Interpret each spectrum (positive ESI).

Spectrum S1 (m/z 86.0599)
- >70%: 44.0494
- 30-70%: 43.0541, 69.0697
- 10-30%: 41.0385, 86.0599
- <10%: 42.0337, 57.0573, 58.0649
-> Likely formula C4H7NO ([M+H]+, ion C4H8NO+). The spectrum may be mixed. RT = 11 s Collision energy 50.
Peaks: 41.0385 = C3H5+; 43.0541 = C3H7+; 44.0494 = C2H6N+; 86.0599 = C4H8NO+ (precursor)
Possible structures for C4H7NO [M+H]+ (probability): pyrrolidin-3-one, O=C1CCNC1: 0.10; 2-methylazetidin-3-one, CC1NCC1=O: 0.03; not listed: 0.87

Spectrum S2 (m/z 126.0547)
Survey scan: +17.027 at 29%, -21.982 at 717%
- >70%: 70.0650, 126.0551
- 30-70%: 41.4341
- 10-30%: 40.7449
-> Composition C6H8NO2+; not identified further. A better scan would help confirm this. RT = 12 s Collision energy 50.
Peaks: 70.0650 = C4H8N+; 126.0551 = C6H8NO2+ (precursor)

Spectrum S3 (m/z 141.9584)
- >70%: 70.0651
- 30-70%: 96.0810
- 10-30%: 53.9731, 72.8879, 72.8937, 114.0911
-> No confident match or formula. The spectrum may be mixed. RT = 12 s Collision energy 50.

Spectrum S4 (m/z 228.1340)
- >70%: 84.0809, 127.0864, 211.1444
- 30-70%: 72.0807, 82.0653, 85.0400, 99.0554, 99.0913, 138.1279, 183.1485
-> Composition C10H18N3O3+; not identified further. Another ion of the same compound would help confirm this. The spectrum may be mixed. RT = 13 s Collision energy 50.
Peaks: 72.0807 = C4H10N+; 82.0653 = C5H8N+; 84.0809 = C5H10N+; 85.0400 = C3H5N2O+; 99.0554 = C4H7N2O+; 99.0913 = C5H11N2+; 127.0864 = C6H11N2O+; 138.1279 = C9H16N+

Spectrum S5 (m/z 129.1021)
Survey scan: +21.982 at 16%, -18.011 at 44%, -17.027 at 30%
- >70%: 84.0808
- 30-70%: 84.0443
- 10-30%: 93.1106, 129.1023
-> Likely formula C6H12N2O ([M+H]+, ion C6H13N2O+). Likely class: Carboxylic acids and derivatives. RT = 13 s Collision energy 50.
Peaks: 84.0443 = C4H6NO+; 84.0808 = C5H10N+; 129.1023 = C6H13N2O+ (precursor)
Possible structures for C6H12N2O [M+H]+ (probability): NC1CCCCNC1=O: 0.18; not listed: 0.82

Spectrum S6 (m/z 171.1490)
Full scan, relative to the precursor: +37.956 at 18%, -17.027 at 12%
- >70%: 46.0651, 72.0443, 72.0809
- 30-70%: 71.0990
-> Likely formula C9H18N2O ([M+H]+, ion C9H19N2O+). RT = 13 s Collision energy 50.
Peaks: 46.0651 = C2H8N+; 72.0443 = C3H6NO+; 72.0809 = C4H10N+
Possible structures for C9H18N2O [M+H]+ (probability): CC(C)C(N)C(=O)N1CCCC1: 0.25; not listed: 0.75

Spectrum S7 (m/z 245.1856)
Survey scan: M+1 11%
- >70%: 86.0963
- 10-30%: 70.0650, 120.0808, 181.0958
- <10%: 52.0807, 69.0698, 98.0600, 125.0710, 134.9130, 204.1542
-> [M+H]+ of C12H24N2O3; a weak lead is H-Leu-Ile-OH, CCC(C)C(NC(=O)C(N)CC(C)C)C(=O)O or something close to it. Likely class: Carboxylic acids and derivatives. RT = 13 s Collision energy 50.
Peaks: 69.0698 = C5H9+; 70.0650 = C4H8N+; 86.0963 = C5H12N+; 98.0600 = C5H8NO+; 120.0808 = C8H10N+; 125.0710 = C6H9N2O+

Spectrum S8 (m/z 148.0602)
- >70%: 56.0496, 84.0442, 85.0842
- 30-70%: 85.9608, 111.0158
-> [M+H]+ of C5H9NO4; a weak lead is glutamic acid, NC(CCC(=O)O)C(=O)O or something close to it. Much of the strong signal is not assigned to this ion. The spectrum may be mixed. RT = 14 s Collision energy 50.

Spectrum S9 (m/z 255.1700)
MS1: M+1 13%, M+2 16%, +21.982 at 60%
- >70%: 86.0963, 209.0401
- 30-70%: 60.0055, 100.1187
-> Ion formula probably C13H23N2O3+. Much of the strong signal is not assigned to this ion. RT = 14 s Collision energy 50.

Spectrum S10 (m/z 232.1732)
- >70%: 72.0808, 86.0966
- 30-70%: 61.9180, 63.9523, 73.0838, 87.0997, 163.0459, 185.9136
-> Composition C11H23N2O3+; not identified further. The selected precursor is its M+1 isotope peak. RT = 15 s Collision energy 50.

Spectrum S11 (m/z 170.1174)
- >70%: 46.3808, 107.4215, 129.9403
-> Composition C9H16NO2+; not identified further. A better scan would help confirm this. Much of the strong signal is not assigned to this ion. The spectrum may be mixed. RT = 16 s Collision energy 50.

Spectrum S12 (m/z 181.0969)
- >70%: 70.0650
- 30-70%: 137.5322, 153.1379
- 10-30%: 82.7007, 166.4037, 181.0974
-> Ion formula probably C9H13N2O2+. Much of the strong signal is not assigned to this ion. The spectrum may be mixed. RT = 16 s Collision energy 50.

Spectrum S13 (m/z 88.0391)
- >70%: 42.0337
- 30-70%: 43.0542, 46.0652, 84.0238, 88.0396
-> Likely formula C3H5NO2 ([M+H]+, ion C3H6NO2+). The spectrum may be mixed. RT = 16 s Collision energy 50.

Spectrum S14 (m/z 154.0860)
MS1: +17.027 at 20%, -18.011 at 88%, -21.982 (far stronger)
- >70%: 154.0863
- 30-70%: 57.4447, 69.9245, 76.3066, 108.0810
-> Likely formula C8H11NO2 ([M+H]+, ion C8H12NO2+). RT = 16 s Collision energy 50.

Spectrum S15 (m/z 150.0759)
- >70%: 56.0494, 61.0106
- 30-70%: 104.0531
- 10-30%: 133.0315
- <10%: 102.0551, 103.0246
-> Likely formula C5H11NO4 ([M+H]+, ion C5H12NO4+). Much of the strong signal is not assigned to this ion. The spectrum may be mixed. RT = 17 s Collision energy 50.

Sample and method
Species: Escherichia coli
MS platform: Thermo Orbitrap Exploris 240
Time: 2 h
Strain: clinical isolate
Treatment: untreated growth control
Material: culture supernatant
Sample: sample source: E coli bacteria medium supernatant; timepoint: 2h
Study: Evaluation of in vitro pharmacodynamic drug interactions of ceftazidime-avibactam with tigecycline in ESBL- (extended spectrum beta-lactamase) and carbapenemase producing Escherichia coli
